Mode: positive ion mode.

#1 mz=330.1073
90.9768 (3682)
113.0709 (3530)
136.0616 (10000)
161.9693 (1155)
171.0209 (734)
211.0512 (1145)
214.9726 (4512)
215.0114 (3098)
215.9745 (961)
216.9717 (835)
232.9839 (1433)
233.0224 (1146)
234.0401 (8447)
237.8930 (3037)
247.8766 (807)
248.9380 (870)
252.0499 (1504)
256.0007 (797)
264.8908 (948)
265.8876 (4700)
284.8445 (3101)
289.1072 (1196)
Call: Low-mass fragments fit 136.0616 C5H6N5+, 113.0709 C5H9N2O+. Often a marker: 136.0616 (protonated adenine); isomers are possible. No confident formula. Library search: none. RT 732 s.

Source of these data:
Source: Pan troglodytes
Mass spectrometer: Q Exactive
Run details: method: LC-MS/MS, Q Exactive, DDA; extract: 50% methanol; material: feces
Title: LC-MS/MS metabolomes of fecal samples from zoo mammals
